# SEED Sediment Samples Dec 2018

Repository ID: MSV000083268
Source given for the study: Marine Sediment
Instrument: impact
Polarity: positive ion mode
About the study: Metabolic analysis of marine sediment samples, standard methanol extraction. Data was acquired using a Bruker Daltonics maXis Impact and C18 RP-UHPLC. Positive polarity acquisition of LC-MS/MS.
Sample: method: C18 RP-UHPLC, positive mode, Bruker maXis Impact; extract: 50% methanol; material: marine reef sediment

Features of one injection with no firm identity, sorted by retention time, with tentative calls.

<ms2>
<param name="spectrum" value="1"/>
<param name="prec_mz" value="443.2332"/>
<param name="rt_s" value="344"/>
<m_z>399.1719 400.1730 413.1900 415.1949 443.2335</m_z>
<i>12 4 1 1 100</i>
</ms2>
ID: Ion formula C28H31N2O3+; adduct and structure open. A better scan would help confirm this.

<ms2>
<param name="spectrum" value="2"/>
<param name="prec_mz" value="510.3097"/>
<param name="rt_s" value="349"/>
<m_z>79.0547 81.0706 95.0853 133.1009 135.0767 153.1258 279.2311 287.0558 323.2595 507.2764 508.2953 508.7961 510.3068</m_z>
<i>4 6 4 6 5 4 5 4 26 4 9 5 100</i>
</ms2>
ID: Low-mass fragments fit 133.1009 C10H13+, 95.0853 C7H11+.

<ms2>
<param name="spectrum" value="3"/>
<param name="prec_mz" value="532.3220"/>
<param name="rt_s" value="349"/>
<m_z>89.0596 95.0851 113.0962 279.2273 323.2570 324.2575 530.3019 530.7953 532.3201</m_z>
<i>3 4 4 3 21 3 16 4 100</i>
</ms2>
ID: Low-mass fragments fit 113.0962 C7H13O+, 95.0851 C7H11+, 89.0596 C4H9O2+.

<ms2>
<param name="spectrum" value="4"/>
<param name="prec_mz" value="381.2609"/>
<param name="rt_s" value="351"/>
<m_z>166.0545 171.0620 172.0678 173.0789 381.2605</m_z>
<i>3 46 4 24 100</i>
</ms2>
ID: Ion formula probably C20H38NaO5+.
Fragment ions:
381.2605 = precursor
173.0789 = C6H14NaO4+
171.0620 = C6H12NaO4+

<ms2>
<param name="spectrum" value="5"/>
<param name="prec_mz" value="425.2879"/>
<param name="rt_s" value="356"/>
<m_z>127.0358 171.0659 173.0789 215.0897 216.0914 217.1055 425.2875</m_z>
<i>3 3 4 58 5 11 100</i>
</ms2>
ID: C22H42NaO6+; most likely C22H42O6 as [M+Na]+. No structure assigned.
Fragment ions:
425.2875 = precursor
215.0897 = C8H16NaO5+
173.0789 = C6H14NaO4+
171.0659 = C8H11O4+
127.0358 = C4H8NaO3+

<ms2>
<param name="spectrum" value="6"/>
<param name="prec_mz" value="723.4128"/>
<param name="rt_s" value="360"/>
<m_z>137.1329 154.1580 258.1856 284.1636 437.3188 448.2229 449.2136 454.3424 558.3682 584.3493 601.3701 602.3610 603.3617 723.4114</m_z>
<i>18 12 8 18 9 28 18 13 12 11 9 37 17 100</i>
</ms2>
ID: C43H55N4O6+; most likely C43H54N4O6 as [M+H]+. No structure assigned.
Fragment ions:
723.4114 = precursor
602.3610 = C41H48NO3+ loss of C2H7N3O3
558.3682 = C35H48N3O3+ loss of C8H7NO3
454.3424 = C28H44N3O2+
448.2229 = C26H30N3O4+
437.3188 = C33H41+
284.1636 = C18H22NO2+
258.1856 = C17H24NO+
154.1580 = C10H20N+
137.1329 = C10H17+

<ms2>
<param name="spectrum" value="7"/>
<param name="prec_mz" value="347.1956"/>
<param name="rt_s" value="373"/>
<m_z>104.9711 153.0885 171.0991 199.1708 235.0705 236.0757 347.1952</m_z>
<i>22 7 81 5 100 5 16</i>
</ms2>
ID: Ion formula probably C15H33NaO5P+.
Fragment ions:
347.1952 = precursor
235.0705 = C7H17NaO5P+ loss of C8H16
153.0885 = C7H14NaO2+ loss of C8H19O3P
104.9711 = H3NaO3P+

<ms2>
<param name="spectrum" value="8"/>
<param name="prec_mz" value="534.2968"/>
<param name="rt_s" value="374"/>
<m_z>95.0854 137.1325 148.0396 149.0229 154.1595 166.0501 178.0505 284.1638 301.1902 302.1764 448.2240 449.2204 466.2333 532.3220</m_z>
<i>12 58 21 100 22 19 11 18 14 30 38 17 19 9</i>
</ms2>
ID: Mass differences fit C5H8 to 466.2333. Low-mass fragments fit 137.1325 C10H17+, 95.0854 C7H11+.

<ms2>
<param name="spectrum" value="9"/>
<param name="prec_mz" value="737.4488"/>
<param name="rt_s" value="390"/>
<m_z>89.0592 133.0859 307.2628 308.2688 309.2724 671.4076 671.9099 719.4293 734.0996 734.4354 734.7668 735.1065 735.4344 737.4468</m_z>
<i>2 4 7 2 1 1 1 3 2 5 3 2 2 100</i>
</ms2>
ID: Low-mass fragments fit 133.0859 C6H13O3+, 89.0592 C4H9O2+. Commonly read as 133.0859 (polyethylene glycol unit), 89.0592 (polyethylene glycol unit), though other structures fit.

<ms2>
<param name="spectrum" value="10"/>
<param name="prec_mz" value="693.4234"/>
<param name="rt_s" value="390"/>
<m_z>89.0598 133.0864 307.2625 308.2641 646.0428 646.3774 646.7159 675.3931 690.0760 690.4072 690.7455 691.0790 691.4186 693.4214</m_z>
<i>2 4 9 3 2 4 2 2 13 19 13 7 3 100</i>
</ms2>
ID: Low-mass fragments fit 133.0864 C6H13O3+, 89.0598 C4H9O2+. Commonly read as 133.0864 (polyethylene glycol unit), though other structures fit.

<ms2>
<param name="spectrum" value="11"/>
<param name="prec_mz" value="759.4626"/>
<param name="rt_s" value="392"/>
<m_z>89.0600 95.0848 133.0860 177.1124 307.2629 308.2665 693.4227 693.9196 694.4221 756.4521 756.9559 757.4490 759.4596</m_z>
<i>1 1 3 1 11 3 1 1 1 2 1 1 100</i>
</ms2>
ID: Low-mass fragments fit 133.0860 C6H13O3+, 95.0848 C7H11+, 89.0600 C4H9O2+. Commonly read as 133.0860 (polyethylene glycol unit), though other structures fit.

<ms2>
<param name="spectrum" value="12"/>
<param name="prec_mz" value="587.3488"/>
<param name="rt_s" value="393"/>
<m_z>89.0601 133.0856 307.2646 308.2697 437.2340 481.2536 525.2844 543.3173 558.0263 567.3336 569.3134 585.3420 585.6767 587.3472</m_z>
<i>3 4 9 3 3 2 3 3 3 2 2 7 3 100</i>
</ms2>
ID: Low-mass fragments fit 133.0856 C6H13O3+, 89.0601 C4H9O2+. Commonly read as 133.0856 (polyethylene glycol unit), 89.0601 (polyethylene glycol unit), though other structures fit.

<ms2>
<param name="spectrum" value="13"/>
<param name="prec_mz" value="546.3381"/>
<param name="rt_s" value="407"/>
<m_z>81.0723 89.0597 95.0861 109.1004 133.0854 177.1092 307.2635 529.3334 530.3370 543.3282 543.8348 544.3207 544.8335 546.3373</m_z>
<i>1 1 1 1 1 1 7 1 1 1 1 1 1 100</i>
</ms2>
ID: Low-mass fragments fit 133.0854 C6H13O3+, 109.1004 C8H13+, 89.0597 C4H9O2+. Commonly read as 133.0854 (polyethylene glycol unit), 89.0597 (polyethylene glycol unit), though other structures fit.

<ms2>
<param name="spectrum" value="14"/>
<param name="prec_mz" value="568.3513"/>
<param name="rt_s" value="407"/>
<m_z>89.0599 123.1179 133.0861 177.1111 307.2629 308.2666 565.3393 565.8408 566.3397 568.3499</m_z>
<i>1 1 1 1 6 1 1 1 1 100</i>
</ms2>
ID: Low-mass fragments fit 133.0861 C6H13O3+, 89.0599 C4H9O2+. Commonly read as 133.0861 (polyethylene glycol unit), 89.0599 (polyethylene glycol unit), though other structures fit.

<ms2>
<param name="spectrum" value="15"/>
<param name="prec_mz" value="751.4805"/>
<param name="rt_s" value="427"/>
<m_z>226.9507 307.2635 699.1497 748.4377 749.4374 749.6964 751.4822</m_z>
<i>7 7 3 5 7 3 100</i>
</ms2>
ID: Ion formula probably C36H72NaO14+. A better scan would help confirm this.

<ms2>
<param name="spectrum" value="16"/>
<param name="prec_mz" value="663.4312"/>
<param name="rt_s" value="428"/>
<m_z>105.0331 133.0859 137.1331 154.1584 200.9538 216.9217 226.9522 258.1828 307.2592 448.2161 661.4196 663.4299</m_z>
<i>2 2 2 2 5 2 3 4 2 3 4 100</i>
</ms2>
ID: Ion formula probably C32H64NaO12+. A better scan would help confirm this.

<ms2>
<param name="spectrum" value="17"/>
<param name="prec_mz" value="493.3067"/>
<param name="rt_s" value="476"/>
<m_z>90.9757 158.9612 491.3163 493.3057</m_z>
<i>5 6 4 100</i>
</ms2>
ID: Ion formula probably C30H41N2O4+. A better scan would help confirm this.

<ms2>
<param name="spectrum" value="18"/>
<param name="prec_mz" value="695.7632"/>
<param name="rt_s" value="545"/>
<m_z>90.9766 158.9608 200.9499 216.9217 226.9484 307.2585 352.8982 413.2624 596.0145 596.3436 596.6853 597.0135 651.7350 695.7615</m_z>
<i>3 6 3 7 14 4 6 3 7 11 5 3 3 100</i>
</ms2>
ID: Reads as inorganic or metal-containing ion.

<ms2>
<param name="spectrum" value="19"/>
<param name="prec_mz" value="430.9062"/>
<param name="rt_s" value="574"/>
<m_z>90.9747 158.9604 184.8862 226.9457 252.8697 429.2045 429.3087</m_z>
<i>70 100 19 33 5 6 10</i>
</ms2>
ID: Reads as inorganic or metal-containing ion.

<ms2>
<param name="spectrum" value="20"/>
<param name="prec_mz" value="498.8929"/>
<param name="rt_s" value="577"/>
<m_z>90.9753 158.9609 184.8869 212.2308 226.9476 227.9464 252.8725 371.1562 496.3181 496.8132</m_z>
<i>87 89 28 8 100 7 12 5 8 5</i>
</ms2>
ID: Reads as inorganic or metal-containing ion.

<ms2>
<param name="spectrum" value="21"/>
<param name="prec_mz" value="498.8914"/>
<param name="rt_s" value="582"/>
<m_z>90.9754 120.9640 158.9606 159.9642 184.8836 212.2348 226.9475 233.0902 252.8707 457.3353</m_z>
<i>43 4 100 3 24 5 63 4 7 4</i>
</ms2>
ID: Reads as inorganic or metal-containing ion.

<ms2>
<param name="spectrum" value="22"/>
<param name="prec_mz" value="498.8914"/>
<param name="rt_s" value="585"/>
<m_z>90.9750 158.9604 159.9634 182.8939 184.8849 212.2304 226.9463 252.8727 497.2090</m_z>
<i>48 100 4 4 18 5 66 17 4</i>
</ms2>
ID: Reads as inorganic or metal-containing ion.

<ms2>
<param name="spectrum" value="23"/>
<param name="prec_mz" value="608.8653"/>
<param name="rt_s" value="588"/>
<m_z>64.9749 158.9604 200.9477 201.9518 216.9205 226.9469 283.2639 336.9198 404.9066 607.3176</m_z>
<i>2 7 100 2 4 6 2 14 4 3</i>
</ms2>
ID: Reads as inorganic or metal-containing ion.

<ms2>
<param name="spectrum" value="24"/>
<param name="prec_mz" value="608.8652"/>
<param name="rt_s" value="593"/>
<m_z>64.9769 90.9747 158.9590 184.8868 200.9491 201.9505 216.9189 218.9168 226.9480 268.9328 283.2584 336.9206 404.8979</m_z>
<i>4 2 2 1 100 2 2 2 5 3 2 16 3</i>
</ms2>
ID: Reads as inorganic or metal-containing ion.

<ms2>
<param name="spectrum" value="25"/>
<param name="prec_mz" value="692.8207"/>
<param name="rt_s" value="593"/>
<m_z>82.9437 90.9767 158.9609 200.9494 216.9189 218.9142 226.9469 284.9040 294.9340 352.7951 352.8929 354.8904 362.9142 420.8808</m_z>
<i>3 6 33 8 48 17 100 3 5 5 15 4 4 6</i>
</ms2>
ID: Reads as inorganic or metal-containing ion.

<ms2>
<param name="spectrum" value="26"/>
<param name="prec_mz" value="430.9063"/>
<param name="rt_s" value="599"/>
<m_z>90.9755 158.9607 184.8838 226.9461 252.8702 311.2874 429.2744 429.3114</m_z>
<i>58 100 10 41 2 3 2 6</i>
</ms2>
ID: Reads as inorganic or metal-containing ion.

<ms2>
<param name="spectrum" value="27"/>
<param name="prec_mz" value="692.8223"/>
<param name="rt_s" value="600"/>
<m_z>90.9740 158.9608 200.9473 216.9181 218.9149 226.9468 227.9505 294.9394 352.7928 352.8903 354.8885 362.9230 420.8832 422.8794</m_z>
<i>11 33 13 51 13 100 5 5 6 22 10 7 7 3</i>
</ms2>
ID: Reads as inorganic or metal-containing ion.

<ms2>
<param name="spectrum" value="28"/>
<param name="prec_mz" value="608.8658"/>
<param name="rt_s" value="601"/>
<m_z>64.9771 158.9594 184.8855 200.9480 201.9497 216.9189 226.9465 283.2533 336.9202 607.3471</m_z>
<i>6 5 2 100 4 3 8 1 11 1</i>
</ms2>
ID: Reads as inorganic or metal-containing ion.

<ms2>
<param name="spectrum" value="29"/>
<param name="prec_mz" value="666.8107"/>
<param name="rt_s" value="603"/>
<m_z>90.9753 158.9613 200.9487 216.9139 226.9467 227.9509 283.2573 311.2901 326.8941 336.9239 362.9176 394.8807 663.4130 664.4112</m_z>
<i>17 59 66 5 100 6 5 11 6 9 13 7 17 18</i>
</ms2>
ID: Reads as inorganic or metal-containing ion.
